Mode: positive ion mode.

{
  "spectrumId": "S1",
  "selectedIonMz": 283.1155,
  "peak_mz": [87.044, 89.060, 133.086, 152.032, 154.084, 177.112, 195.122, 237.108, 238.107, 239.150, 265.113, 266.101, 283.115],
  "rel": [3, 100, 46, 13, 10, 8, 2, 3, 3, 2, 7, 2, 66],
  "annotation": ["", "C4H9O2+ (loss of C8H11NaO4)", "", "", "", "C8H17O4+ (loss of C4H3NaO2)", "", "", "", "", "", "", "C12H20NaO6+ precursor"]
}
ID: Tentative composition C12H20NaO6+. This spectrum alone may not be enough to confirm it. RT 2.6 min.

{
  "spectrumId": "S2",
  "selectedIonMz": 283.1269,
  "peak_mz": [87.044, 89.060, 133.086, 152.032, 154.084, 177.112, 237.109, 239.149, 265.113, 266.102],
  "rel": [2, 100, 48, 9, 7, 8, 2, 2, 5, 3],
  "annotation": ["", "C4H9O2+ (loss of C7H11N2NaO3)", "", "C5H7NNaO3+ (loss of C6H13NO2)", "C6H13NNaO2+ (loss of C5H7NO3)", "C8H17O4+ (loss of C3H3N2NaO)", "", "", "", ""]
}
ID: Tentatively gamma-Glutamylleucine, CC(C)CC(NC(=O)CCC(N)C(=O)O)C(=O)O or a related isomer (C11H20N2O5, [M+Na]+). RT 2.6 min.
Ranked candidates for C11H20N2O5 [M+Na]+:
- gamma-Glutamylleucine, CC(C)CC(NC(=O)CCC(N)C(=O)O)C(=O)O (19%)
- 2-[[(4S)-4-amino-4-carboxybutanoyl]amino]hexanoic acid, CCCCC(NC(=O)CCC(N)C(=O)O)C(=O)O (5%)
- gamma-Glu-Ile, CCC(C)C(NC(=O)CCC(N)C(=O)O)C(=O)O (3%)
- not listed (73%)

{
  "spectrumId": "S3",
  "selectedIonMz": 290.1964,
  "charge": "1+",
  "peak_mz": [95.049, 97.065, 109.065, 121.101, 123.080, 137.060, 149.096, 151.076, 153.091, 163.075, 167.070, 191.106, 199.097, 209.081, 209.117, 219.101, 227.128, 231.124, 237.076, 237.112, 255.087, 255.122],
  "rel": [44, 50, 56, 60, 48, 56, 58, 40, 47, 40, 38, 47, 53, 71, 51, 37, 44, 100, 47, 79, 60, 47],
  "annotation": ["C6H7O+ (loss of C8H21NO4)", "C6H9O+ (loss of C8H19NO4)", "C7H9O+ (loss of C7H19NO4)", "", "", "C8H9O2+ (loss of C6H19NO3)", "C10H13O+ (loss of C4H15NO4)", "C9H11O2+ (loss of C5H17NO3)", "C9H13O2+ (loss of C5H15NO3)", "", "", "C12H15O2+ (loss of C2H13NO3)", "", "", "C12H17O3+ (loss of C2H11NO2)", "", "C12H19O4+ (loss of C2H9NO)", "", "", "", "", ""]
}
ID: The ion is C14H28NO5+. This scan alone may not settle the call. RT 2.6 min.

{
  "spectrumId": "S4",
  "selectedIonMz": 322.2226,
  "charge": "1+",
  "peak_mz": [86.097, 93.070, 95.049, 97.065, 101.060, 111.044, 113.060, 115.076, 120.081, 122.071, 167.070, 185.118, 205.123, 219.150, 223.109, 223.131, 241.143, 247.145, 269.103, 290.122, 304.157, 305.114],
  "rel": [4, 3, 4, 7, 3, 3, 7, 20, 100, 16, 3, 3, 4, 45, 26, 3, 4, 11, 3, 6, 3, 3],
  "annotation": ["", "", "", "C6H9O+", "", "", "C6H9O2+", "C6H11O2+", "", "", "", "", "", "", "", "", "", "", "", "", "", ""]
}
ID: The ion is C15H32NO6+. This scan alone may not settle the call. RT 2.7 min.

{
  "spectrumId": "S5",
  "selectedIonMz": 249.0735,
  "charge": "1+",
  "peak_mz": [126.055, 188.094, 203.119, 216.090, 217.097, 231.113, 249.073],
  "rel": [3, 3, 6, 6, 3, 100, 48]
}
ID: The ion is C11H14NaO5+. This ion alone may not settle the call. RT 2.7 min.

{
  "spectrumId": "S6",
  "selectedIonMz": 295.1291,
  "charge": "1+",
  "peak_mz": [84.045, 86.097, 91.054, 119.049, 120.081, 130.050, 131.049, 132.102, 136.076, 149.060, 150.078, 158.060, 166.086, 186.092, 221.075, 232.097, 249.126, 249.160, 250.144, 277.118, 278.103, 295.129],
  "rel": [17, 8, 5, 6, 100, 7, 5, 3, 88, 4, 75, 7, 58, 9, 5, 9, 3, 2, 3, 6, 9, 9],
  "annotation": ["C4H6NO+", "C5H12N+", "C7H7+ benzyl/tropylium", "C8H7O+ (loss of C6H12N2O4)", "C8H10N+ phenylalanine immonium", "C5H8NO3+ (piece *C(=O)CCC(N)C(=O)O)", "C9H7O+ (loss of C5H12N2O4)", "", "C8H10NO+ (loss of C6H9NO4)", "", "", "C10H8NO+ (loss of C4H11NO4)", "C9H12NO2+ (piece *NC(Cc1ccccc1)C(=O)O)", "C12H12NO+ (loss of C2H7NO4)", "", "C13H14NO3+ (loss of CH5NO2)", "", "", "", "C14H17N2O4+ (loss of H2O)", "C14H16NO5+ (loss of NH3)", "C14H19N2O5+ precursor"]
}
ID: [M+H]+ of C14H18N2O5, probably Glutamylphenylalanine, NC(CCC(=O)NC(Cc1ccccc1)C(=O)O)C(=O)O. RT 2.7 min.
Ranked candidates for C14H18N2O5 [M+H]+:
- Glutamylphenylalanine, NC(CCC(=O)NC(Cc1ccccc1)C(=O)O)C(=O)O (77%)
- not listed (23%)

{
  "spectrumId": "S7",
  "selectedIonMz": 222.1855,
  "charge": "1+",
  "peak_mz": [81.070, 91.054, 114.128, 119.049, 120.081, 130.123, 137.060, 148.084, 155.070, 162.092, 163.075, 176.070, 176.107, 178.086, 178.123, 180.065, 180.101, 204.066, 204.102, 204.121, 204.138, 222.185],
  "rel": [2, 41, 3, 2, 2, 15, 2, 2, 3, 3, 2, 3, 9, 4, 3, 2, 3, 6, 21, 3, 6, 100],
  "annotation": ["C6H9+ (loss of C8H15NO)", "C7H7+ (loss of C7H17NO)", "C7H16N+ (loss of C7H8O)", "C8H7O+ (loss of C6H17N)", "C8H10N+ (loss of C6H14O)", "C7H16NO+ (loss of C7H8)", "", "", "", "", "", "", "", "", "C11H16NO+ (loss of C3H8)", "", "", "", "", "", "", "C14H24NO+ precursor"]
}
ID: Tentative composition C14H24NO+. This spectrum alone may not be enough to confirm it. RT 2.7 min.
Ranked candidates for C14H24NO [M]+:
- C[N+](C)(CCCCCO)Cc1ccccc1 (in silico) (14%)
- not listed (86%)

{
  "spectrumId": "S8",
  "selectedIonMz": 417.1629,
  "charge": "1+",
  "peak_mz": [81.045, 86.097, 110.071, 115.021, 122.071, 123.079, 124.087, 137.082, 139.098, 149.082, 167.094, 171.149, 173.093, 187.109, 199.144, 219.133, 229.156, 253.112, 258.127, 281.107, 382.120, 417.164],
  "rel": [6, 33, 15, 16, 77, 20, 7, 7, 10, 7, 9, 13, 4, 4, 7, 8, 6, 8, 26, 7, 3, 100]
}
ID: Low-mass fragments fit 171.149 C9H19N2O+, 149.082 C7H9N4+, 139.098 C6H11N4+, 137.082 C6H9N4+, 124.087 C6H10N3+, 122.071 C6H8N3+, 110.071 C5H8N3+, 86.097 C5H12N+, 81.045 C4H5N2+. Candidate ion formulas, none certain: C17H29N4O4S2+ (83% of fragment height). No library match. RT 2.8 min.

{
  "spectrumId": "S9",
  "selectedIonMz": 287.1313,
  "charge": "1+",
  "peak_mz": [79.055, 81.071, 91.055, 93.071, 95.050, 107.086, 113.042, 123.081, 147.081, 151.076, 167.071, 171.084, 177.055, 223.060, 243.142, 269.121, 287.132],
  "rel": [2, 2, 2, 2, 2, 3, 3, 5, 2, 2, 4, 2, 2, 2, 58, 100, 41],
  "annotation": ["", "", "", "", "", "", "", "", "", "", "C9H11O3+ (loss of C5H12OS)", "", "", "", "C13H23O2S+ (loss of CO2)", "C14H21O3S+ (loss of H2O)", "C14H23O4S+ precursor"]
}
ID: Tentative composition C14H23O4S+. RT 2.8 min.

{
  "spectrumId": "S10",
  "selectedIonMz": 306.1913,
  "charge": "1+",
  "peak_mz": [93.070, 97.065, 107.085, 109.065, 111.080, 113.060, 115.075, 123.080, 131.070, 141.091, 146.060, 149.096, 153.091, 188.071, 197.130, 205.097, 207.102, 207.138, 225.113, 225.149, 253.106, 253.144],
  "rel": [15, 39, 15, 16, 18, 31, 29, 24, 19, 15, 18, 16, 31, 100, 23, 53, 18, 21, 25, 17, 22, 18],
  "annotation": ["C7H9+", "C6H9O+", "C8H11+ (loss of C6H17NO6)", "C7H9O+ (loss of C7H19NO5)", "C7H11O+ (loss of C7H17NO5)", "C6H9O2+ (loss of C8H19NO4)", "C6H11O2+ (loss of C8H17NO4)", "", "C6H11O3+ (loss of C8H17NO3)", "C8H13O2+ (loss of C6H15NO4)", "", "C10H13O+ (loss of C4H15NO5)", "C9H13O2+ (loss of C5H15NO4)", "", "", "", "C12H15O3+ (loss of C2H13NO3)", "C13H19O2+ (loss of CH9NO4)", "C12H17O4+ (loss of C2H11NO2)", "C13H21O3+ (loss of CH7NO3)", "", "C14H21O4+ (loss of 2 H2O + NH3)"]
}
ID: Tentative composition C14H28NO6+. This spectrum alone may not be enough to confirm it. RT 2.8 min.

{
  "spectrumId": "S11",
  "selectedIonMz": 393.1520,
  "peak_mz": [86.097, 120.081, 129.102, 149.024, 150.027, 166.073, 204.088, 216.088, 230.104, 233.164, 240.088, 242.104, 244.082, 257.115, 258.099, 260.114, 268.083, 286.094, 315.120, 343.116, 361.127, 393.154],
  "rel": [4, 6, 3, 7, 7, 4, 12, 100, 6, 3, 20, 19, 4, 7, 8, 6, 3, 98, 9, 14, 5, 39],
  "annotation": ["", "C8H10N+", "", "C8H5O3+", "", "", "C9H10N5O+ (loss of C7H11NO5)", "C10H10N5O+ (loss of C6H11NO5)", "", "", "C12H10N5O+ (loss of C4H11NO5)", "C12H12N5O+ (loss of C4H9NO5)", "", "C12H13N6O+ (loss of C4H8O5)", "C12H12N5O2+ (loss of C4H9NO4)", "C12H14N5O2+ (loss of C4H7NO4)", "", "C13H12N5O3+ (loss of C3H9NO3)", "C14H15N6O3+ (loss of C2H6O3)", "C15H15N6O4+ (loss of CH6O2)", "C15H17N6O5+ (loss of CH4O)", "C16H21N6O6+ precursor"]
}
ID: Tentative composition C16H21N6O6+. RT 2.8 min.
Ranked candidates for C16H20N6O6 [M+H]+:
- COC(=O)NC(C(=O)OC)C(O)Cc1c(C)nc2n(C)c3nc[nH]c3c(=O)n12 (25%)
- COC(Cc1c(C)nc2n(C)c3nc[nH]c3c(=O)n12)C(NC(=O)CO)C(=O)O (in silico) (3%)
- not listed (72%)

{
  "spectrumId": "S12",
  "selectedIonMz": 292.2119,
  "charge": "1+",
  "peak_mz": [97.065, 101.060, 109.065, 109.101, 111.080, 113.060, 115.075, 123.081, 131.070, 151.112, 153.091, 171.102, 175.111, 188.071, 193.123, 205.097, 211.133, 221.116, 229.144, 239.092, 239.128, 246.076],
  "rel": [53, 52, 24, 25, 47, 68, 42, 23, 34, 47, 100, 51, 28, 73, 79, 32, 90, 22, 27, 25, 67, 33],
  "annotation": ["C6H9O+ (loss of C8H21NO4)", "C5H9O2+ (loss of C9H21NO3)", "C7H9O+ (loss of C7H21NO4)", "C8H13+ (loss of C6H17NO5)", "C7H11O+ (loss of C7H19NO4)", "C6H9O2+ (loss of C8H21NO3)", "C6H11O2+ (loss of C8H19NO3)", "", "C6H11O3+ (loss of C8H19NO2)", "C10H15O+ (loss of C4H15NO4)", "C9H13O2+ (loss of C5H17NO3)", "", "C12H15O+ (loss of C2H15NO4)", "", "C12H17O2+ (loss of C2H13NO3)", "", "C12H19O3+ (loss of C2H11NO2)", "", "C12H21O4+ (loss of C2H9NO)", "", "", ""]
}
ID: Tentative composition C14H30NO5+. RT 2.9 min.

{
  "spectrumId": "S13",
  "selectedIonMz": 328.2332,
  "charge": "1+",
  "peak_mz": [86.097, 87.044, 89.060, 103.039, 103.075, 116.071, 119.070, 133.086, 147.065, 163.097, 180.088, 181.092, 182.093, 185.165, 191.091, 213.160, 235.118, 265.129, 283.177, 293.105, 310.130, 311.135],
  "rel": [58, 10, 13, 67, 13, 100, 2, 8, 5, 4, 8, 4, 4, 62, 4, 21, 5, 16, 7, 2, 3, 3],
  "annotation": ["", "C4H7O2+", "C4H9O2+", "C4H7O3+", "C5H11O2+", "", "", "", "C6H11O4+ (loss of C8H23NO3)", "C7H15O4+ (loss of C7H19NO3)", "", "", "", "", "", "", "", "", "", "", "", ""]
}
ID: Tentative composition C14H34NO7+. This scan alone may not settle the call. RT 2.9 min.

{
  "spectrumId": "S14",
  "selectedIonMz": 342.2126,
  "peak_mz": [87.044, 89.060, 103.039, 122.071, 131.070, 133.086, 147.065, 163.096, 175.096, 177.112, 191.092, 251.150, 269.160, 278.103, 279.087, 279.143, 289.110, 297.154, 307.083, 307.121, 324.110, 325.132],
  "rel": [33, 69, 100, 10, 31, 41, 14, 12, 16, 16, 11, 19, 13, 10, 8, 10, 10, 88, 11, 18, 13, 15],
  "annotation": ["C4H7O2+", "C4H9O2+", "C4H7O3+", "", "C6H11O3+", "", "C6H11O4+ (loss of C8H21NO4)", "C7H15O4+ (loss of C7H17NO4)", "C8H15O4+ (loss of C6H17NO4)", "C8H17O4+ (loss of C6H15NO4)", "", "C11H23O6+ (loss of C3H9NO2)", "C11H25O7+ (loss of C3H7NO)", "", "", "C12H23O7+ (loss of C2H9NO)", "", "C12H25O8+ (loss of C2H7N)", "", "", "", ""]
}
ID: Tentatively CCOC(=O)COCCOCCOCCOCCOCCO or a related isomer (C14H28O8, [M+NH4]+). RT 2.9 min.
Ranked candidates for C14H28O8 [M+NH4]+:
- CCOC(=O)COCCOCCOCCOCCOCCO (42%)
- not listed (58%)

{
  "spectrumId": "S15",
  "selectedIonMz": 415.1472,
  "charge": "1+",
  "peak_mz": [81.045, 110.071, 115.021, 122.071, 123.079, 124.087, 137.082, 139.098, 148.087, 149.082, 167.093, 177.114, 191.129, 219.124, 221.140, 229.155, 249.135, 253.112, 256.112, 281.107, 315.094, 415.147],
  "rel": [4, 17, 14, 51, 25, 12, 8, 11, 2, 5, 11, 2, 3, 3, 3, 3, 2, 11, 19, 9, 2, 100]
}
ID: Low-mass fragments fit 167.093 C7H11N4O+, 149.082 C7H9N4+, 139.098 C6H11N4+, 137.082 C6H9N4+, 124.087 C6H10N3+, 122.071 C6H8N3+, 110.071 C5H8N3+, 81.045 C4H5N2+. Candidate ion formulas, none certain: C17H27N4O4S2+ (98% of fragment height). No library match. RT 2.9 min.

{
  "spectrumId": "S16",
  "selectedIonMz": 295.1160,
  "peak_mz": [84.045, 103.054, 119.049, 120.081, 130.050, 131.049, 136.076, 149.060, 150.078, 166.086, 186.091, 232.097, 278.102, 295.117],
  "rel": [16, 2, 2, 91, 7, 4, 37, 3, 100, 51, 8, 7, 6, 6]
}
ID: Low-mass fragments fit 166.086 C9H12NO2+, 150.078 C6H8N5+, 136.076 C8H10NO+, 130.050 C5H8NO3+, 120.081 C8H10N+, 84.045 C4H6NO+. No confident formula. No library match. RT 2.9 min.

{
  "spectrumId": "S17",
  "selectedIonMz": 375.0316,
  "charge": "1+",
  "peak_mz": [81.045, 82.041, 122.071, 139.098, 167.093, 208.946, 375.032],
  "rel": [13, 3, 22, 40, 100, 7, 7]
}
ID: Candidate ion formulas, none certain: C9H13N4NaO9P+ (100% of fragment height); C16H12ClN4O3S+ (100% of fragment height). Top candidate: [M+Na]+ of C9H13N4O9P. If C9H13N4NaO9P+: fragments: 208.946 C2H3NaO8P+, 167.093 C7H11N4O+, 139.098 C6H11N4+, 122.071 C6H8N3+, 81.045 C4H5N2+. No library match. RT 3.0 min.

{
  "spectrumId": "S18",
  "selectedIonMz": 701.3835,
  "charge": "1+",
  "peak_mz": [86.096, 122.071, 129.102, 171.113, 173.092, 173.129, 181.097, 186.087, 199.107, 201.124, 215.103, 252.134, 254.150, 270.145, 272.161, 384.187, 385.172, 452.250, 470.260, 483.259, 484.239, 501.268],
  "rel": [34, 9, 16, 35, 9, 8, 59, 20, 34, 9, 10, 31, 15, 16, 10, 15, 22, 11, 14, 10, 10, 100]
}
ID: Low-mass fragments fit 173.092 C7H13N2O3+, 171.113 C8H15N2O2+, 129.102 C6H13N2O+, 122.071 C6H8N3+, 86.096 C5H12N+. Candidate ion formulas, none certain: C39H50FN6O5+ (100% of fragment height). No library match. RT 3.0 min.

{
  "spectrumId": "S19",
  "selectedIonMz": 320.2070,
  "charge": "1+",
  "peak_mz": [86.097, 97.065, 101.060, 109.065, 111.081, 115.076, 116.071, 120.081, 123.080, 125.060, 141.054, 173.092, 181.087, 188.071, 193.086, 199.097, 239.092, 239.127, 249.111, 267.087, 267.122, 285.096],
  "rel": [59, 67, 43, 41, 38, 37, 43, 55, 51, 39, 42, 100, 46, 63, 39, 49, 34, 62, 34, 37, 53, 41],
  "annotation": ["", "C6H9O+", "C5H9O2+", "C7H9O+", "C7H11O+", "C6H11O2+", "", "", "", "C7H9O2+ (loss of C8H21NO4)", "C7H9O3+ (loss of C8H21NO3)", "", "", "", "", "", "", "C13H19O4+ (loss of C2H11NO2)", "", "", "", ""]
}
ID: Tentative composition C15H30NO6+. This spectrum alone may not be enough to confirm it. RT 3.0 min.

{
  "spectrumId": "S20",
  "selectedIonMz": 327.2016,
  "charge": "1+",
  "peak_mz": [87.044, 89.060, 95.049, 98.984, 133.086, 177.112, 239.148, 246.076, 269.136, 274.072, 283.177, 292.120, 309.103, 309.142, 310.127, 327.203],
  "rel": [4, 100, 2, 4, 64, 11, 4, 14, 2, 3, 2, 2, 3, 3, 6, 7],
  "annotation": ["C4H7O2+", "C4H9O2+", "", "", "", "C8H17O4+ (loss of C6H14O4)", "", "", "", "", "", "", "", "", "", "C14H31O8+ precursor"]
}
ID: Tentatively heptaethylene glycol, OCCOCCOCCOCCOCCOCCOCCO or a related isomer (C14H30O8, [M+H]+). RT 3.0 min.
Ranked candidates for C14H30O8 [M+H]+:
- heptaethylene glycol, OCCOCCOCCOCCOCCOCCOCCO (14%)
- not listed (86%)

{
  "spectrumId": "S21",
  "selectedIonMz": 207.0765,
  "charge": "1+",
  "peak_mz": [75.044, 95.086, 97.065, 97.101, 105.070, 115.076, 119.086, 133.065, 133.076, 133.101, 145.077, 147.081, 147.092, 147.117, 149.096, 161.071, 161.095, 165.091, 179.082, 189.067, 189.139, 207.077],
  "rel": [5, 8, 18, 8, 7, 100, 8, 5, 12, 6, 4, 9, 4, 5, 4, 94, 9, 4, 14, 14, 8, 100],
  "annotation": ["C3H7O2+ (loss of C7H4N2O)", "C7H11+ (loss of C3N2O3)", "C6H9O+ (loss of C4H2N2O2)", "", "C8H9+ (loss of C2H2N2O3)", "", "C9H11+ (loss of CN2O3)", "C9H9O+ (loss of CH2N2O2)", "C8H9N2+ (loss of C2H2O3)", "", "C9H9N2+ (loss of CH2O3)", "", "", "", "", "C9H9N2O+ (loss of CH2O2)", "", "", "C9H11N2O2+ (loss of CO)", "C10H9N2O2+ (loss of H2O)", "", "C10H11N2O3+ precursor"]
}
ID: The ion is C10H11N2O3+. RT 3.0 min.

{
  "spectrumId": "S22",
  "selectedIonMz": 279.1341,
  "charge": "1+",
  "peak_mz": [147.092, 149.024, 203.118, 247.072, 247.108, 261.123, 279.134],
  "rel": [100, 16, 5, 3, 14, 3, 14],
  "annotation": ["C9H11N2+ (loss of C5H8O4)", "C8H5O3+ (loss of C6H14N2O)", "C12H15N2O+ (loss of C2H4O3)", "", "C13H15N2O3+ (loss of CH4O)", "", "C14H19N2O4+ precursor"]
}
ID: Tentatively alpha-ribazole, Cc1cc2ncn(C3OC(CO)C(O)C3O)c2cc1C (C14H18N2O4, [M+H]+). RT 3.0 min.
Ranked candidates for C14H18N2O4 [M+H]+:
- alpha-ribazole, Cc1cc2ncn(C3OC(CO)C(O)C3O)c2cc1C (68%)
- not listed (32%)

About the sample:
Source: Pseudo-nitzschia cuspidata
Acquired on: Q Exactive
Treatment: jasmonic acid
Method: Q Exactive
Data set: 220420 PcuspJA EnvMetabOrbi
Tags: Ocean
